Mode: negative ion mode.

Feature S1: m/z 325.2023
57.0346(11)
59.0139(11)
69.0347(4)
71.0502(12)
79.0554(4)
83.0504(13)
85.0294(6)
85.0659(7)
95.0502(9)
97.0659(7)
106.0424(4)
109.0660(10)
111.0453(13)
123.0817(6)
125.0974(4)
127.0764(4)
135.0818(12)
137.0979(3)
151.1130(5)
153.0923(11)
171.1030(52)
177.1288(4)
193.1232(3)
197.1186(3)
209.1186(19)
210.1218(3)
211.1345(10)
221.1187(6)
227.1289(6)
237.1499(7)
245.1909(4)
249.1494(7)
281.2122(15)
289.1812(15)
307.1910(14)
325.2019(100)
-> A weak lead: FA 18:3;O3, C18H30O5, [M-H]-. Energy setting: 27.5.
Peaks: 57.0346 = C3H5O-; 59.0139 = C2H3O2-; 69.0347 = C4H5O-; 71.0502 = C4H7O-; 79.0554 = C6H7-; 83.0504 = C5H7O-; 85.0294 = C4H5O2-; 85.0659 = C5H9O-; 95.0502 = C6H7O-; 97.0659 = C6H9O-; 109.0660 = C7H9O-; 111.0453 = C6H7O2-; 123.0817 = C8H11O-; 125.0974 = C8H13O-; 127.0764 = C7H11O2-; 135.0818 = C9H11O-; 137.0979 = C9H13O-; 151.1130 = C10H15O-; 153.0923 = C9H13O2-; 171.1030 = C9H15O3-; 177.1288 = C12H17O-; 193.1232 = C12H17O2-; 197.1186 = C11H17O3-; 209.1186 = C12H17O3-; 211.1345 = C12H19O3-; 221.1187 = C13H17O3-; 227.1289 = C12H19O4- (C6H10O lost); 237.1499 = C14H21O3- (C4H8O2 lost); 245.1909 = C17H25O- (CH4O4 lost); 249.1494 = C15H21O3- (C3H8O2 lost); 281.2122 = C17H29O3- (CO2 lost); 289.1812 = C18H25O3- (2 H2O lost); 325.2019 = C18H29O5- precursor

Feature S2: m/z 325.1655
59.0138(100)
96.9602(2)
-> Ion C17H25O6-, likely [M-H]- of C17H26O6; structure open. Energy setting: 27.5.
Peaks: 59.0138 = C2H3O2-

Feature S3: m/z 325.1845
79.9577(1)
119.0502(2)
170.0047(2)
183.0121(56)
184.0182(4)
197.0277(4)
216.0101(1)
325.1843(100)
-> Tentatively 4-dodecan-6-ylbenzenesulfonic acid, CCCCCCC(CCCCC)c1ccc(S(=O)(=O)O)cc1 or a related isomer (C18H30O3S, [M-H]-). Class: Benzene and substituted derivatives. Energy setting: 27.5.
Ranked candidates for C18H30O3S [M-H]-: 4-dodecan-3-ylbenzenesulfonic acid, CCCCCCCCCC(CC)c1ccc(S(=O)(=O)O)cc1: 0.30; 4-dodecan-2-ylbenzenesulfonic acid, CCCCCCCCCCC(C)c1ccc(S(=O)(=O)O)cc1: 0.09; 4-dodecan-6-ylbenzenesulfonic acid, CCCCCCC(CCCCC)c1ccc(S(=O)(=O)O)cc1: 0.03; 4-(4,6,8-trimethylnonan-3-yl)benzenesulfonic acid, CCC(c1ccc(S(=O)(=O)O)cc1)C(C)CC(C)CC(C)C: 0.03; something else: 0.55
Peaks: 183.0121 = C8H7O3S-; 197.0277 = C9H9O3S-; 325.1843 = C18H29O3S- precursor

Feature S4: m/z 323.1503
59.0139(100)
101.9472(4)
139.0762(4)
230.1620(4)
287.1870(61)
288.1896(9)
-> Ion C17H23O6-, likely [M-H]- of C17H24O6; structure open. Energy setting: 27.5.
Ranked candidates for C17H24O6 [M-H]-: CC(=O)OCC1=CC2OC(=O)C(C)C2CCC(C)=C(O)CC1O: 0.12; something else: 0.88
Peaks: 59.0139 = C2H3O2-; 139.0762 = C8H11O2-

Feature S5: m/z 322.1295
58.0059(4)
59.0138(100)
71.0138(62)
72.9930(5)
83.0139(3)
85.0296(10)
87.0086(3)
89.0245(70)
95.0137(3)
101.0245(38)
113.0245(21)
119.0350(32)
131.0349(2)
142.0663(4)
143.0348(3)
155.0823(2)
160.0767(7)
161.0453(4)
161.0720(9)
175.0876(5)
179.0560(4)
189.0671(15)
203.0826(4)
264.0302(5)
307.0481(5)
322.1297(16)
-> Tentatively OCC1OC(OCCc2c[nH]c3ccccc23)C(O)C(O)C1O or a related isomer (C16H21NO6, [M-H]-). Energy setting: 27.5.
Ranked candidates for C16H21NO6 [M-H]-: OCC1OC(OCCc2c[nH]c3ccccc23)C(O)C(O)C1O: 0.59; something else: 0.41
Peaks: 59.0138 = C2H3O2-; 71.0138 = C3H3O2-; 72.9930 = C2HO3-; 85.0296 = C4H5O2-; 89.0245 = C3H5O3-; 101.0245 = C4H5O3-; 113.0245 = C5H5O3-; 119.0350 = C4H7O4-; 142.0663 = C10H8N-; 160.0767 = C10H10NO-; 322.1297 = C16H20NO6- precursor

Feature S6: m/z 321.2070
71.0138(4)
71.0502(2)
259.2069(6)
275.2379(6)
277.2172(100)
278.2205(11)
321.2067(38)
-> Ion C19H29O4-, likely [M-H]- of C19H30O4; structure open. Energy setting: 27.5.
Ranked candidates for C19H30O4 [M-H]-: CC12CCCC1C1CCC(CC(=O)O)C(C)(CC(=O)O)C1CC2: 0.05; CCCCCc1cc(CCC)c(OC(=O)O)c(O)c1CCCC: 0.04; CCCCCc1cc(OC(=O)O)c(O)c(CCC)c1CCCC: 0.04; CCCCCc1cc(CCCC)c(OC(=O)O)c(O)c1CCC: 0.04; (6-hexyl-2-hydroxy-3,4-dipropylphenyl) hydrogen carbonate, CCCCCCc1cc(CCC)c(CCC)c(O)c1OC(=O)O: 0.04; something else: 0.79
Peaks: 71.0138 = C3H3O2-; 259.2069 = C18H27O- (CH2O3 lost); 277.2172 = C18H29O2- (CO2 lost); 321.2067 = C19H29O4- precursor

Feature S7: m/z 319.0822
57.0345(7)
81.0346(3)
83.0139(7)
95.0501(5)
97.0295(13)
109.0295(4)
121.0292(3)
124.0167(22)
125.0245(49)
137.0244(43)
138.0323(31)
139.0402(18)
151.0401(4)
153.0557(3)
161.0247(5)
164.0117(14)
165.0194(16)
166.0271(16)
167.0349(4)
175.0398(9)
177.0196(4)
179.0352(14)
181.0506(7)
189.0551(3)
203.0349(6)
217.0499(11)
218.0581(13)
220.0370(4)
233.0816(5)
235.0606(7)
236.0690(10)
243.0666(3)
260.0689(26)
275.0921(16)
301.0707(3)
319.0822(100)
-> Tentatively COc1cc(C2Oc3cc(O)cc(O)c3CC2O)cc(O)c1O or a related isomer (C16H16O7, [M-H]-). Energy setting: 27.5.
Ranked candidates for C16H16O7 [M-H]-: 4'-Methyl-epigallocatechin, COc1c(O)cc(C2Oc3cc(O)cc(O)c3CC2O)cc1O: 0.14; COc1cc(C2Oc3cc(O)cc(O)c3CC2O)cc(O)c1O: 0.11; COc1cc(CC(O)=Cc2c(O)cc(O)cc2O)cc(O)c1O: 0.03; something else: 0.72
Peaks: 57.0345 = C3H5O-; 81.0346 = C5H5O-; 83.0139 = C4H3O2-; 95.0501 = C6H7O-; 97.0295 = C5H5O2-; 109.0295 = C6H5O2-; 121.0292 = C7H5O2-; 124.0167 = C6H4O3-•; 125.0245 = C6H5O3-; 137.0244 = C7H5O3-; 138.0323 = C7H6O3-•; 139.0402 = C7H7O3-; 151.0401 = C8H7O3-; 153.0557 = C8H9O3-; 161.0247 = C9H5O3-; 165.0194 = C8H5O4-; 166.0271 = C8H6O4-•; 167.0349 = C8H7O4-; 175.0398 = C10H7O3-; 177.0196 = C9H5O4-; 179.0352 = C9H7O4-; 181.0506 = C9H9O4-; 203.0349 = C11H7O4-; 218.0581 = C12H10O4-•; 233.0816 = C13H13O4- (C3H2O3 lost); 236.0690 = C12H12O5-•; 243.0666 = C14H11O4- (C2H4O3 lost); 260.0689 = C14H12O5-•; 319.0822 = C16H15O7- precursor

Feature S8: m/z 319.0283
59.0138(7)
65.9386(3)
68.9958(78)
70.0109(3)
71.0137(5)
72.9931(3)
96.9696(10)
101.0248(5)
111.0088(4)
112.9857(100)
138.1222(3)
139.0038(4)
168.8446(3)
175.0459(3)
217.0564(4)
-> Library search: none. Formula: undetermined. By mass alone: 71.0137 C3H3O2-, 59.0138 C2H3O2-. Energy setting: 27.5.

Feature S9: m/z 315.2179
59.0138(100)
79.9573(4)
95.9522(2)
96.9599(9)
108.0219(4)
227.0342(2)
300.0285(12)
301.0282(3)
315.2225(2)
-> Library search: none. Tentative formulas, best first: C17H31O5-, score 0.56. The first would be C17H32O5 as [M-H]-. By mass alone: 59.0138 C2H3O2-. Energy setting: 27.5.

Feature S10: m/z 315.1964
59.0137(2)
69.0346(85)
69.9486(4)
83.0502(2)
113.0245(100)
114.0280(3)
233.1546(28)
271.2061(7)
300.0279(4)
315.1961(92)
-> Ion C20H27O3-, likely [M-H]- of C20H28O3; structure open. Energy setting: 27.5.
Peaks: 69.0346 = C4H5O-; 113.0245 = C5H5O3-; 233.1546 = C15H21O2- (C5H6O lost); 315.1961 = C20H27O3- precursor

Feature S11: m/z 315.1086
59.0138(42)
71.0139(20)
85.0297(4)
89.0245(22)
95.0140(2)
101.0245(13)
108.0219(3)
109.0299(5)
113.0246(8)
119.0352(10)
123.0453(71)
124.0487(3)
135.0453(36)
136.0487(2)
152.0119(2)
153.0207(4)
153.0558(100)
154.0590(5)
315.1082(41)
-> [M-H]- of C14H20O8; probably Hydroxytyrosol 1-O-glucoside, OCC1OC(OCCc2ccc(O)c(O)c2)C(O)C(O)C1O or a near isomer. Class: Organooxygen compounds. Energy setting: 27.5.
Ranked candidates for C14H20O8 [M-H]-: Hydroxytyrosol 1-O-glucoside, OCC1OC(OCCc2ccc(O)c(O)c2)C(O)C(O)C1O: 0.34; OCC1OC(OCCc2cc(O)ccc2O)C(O)C(O)C1O: 0.05; Cornoside, O=C1C=CC(O)(CCOC2OC(CO)C(O)C(O)C2O)C=C1: 0.04; something else: 0.57
Peaks: 59.0138 = C2H3O2-; 71.0139 = C3H3O2-; 85.0297 = C4H5O2-; 89.0245 = C3H5O3-; 101.0245 = C4H5O3-; 109.0299 = C6H5O2-; 113.0246 = C5H5O3-; 119.0352 = C4H7O4-; 123.0453 = C7H7O2-; 135.0453 = C8H7O2-; 153.0558 = C8H9O3-; 315.1082 = C14H19O8- precursor

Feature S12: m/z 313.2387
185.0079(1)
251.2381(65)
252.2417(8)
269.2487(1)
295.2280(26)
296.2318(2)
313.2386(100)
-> A weak lead: FA 18:1;O2, C18H34O4, [M-H]-. Energy setting: 27.5.
Peaks: 251.2381 = C17H31O- (CH2O3 lost); 295.2280 = C18H31O3- (H2O lost); 313.2386 = C18H33O4- precursor

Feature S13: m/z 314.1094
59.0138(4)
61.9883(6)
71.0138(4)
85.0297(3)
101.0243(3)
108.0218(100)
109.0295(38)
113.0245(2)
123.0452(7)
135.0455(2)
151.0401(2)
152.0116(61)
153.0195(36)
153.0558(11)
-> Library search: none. Formula: undetermined. By mass alone: 109.0295 C6H5O2-. Energy setting: 27.5.

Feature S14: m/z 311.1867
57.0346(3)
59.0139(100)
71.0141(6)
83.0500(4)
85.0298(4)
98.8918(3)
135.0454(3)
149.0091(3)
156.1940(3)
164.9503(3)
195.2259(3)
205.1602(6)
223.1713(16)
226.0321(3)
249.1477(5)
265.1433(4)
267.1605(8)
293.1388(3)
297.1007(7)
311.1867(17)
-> Ion C17H27O5-, likely [M-H]- of C17H28O5; structure open. Energy setting: 27.5.
Peaks: 59.0139 = C2H3O2-; 71.0141 = C3H3O2-; 85.0298 = C4H5O2-; 205.1602 = C14H21O-; 223.1713 = C14H23O2- (C3H4O3 lost); 267.1605 = C15H23O4- (C2H4O lost); 311.1867 = C17H27O5- precursor

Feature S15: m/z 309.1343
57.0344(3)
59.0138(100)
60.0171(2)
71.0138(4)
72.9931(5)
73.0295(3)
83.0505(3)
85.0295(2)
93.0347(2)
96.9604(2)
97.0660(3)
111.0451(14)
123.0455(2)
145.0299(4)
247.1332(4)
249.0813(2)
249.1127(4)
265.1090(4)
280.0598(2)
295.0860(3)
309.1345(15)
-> Ion C16H21O6-, likely [M-H]- of C16H22O6; structure open. Energy setting: 27.5.
Peaks: 59.0138 = C2H3O2-; 72.9931 = C2HO3-; 111.0451 = C6H7O2-; 145.0299 = C9H5O2-; 309.1345 = C16H21O6- precursor

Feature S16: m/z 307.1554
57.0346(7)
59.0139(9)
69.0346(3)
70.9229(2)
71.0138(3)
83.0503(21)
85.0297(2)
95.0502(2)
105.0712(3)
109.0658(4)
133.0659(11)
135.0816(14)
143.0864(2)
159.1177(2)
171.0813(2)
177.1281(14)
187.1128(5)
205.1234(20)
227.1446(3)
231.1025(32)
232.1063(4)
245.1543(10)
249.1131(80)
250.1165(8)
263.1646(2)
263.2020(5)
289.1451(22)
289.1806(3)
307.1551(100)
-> Ion C17H23O5-, likely [M-H]- of C17H24O5; structure open. Energy setting: 27.5.
Peaks: 57.0346 = C3H5O-; 59.0139 = C2H3O2-; 83.0503 = C5H7O-; 105.0712 = C8H9-; 109.0658 = C7H9O-; 133.0659 = C9H9O-; 135.0816 = C9H11O-; 177.1281 = C12H17O-; 187.1128 = C13H15O-; 205.1234 = C13H17O2-; 231.1025 = C14H15O3- (C3H8O2 lost); 245.1543 = C16H21O2- (CH2O3 lost); 249.1131 = C14H17O4- (C3H6O lost); 289.1451 = C17H21O4- (H2O lost); 307.1551 = C17H23O5- precursor

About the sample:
Source given for the study: Laurus nobilis
Mass spectrometer: Q Exactive
Title: Reference metabolome of Laurus nobilis, several tissues, redundant spectra removed
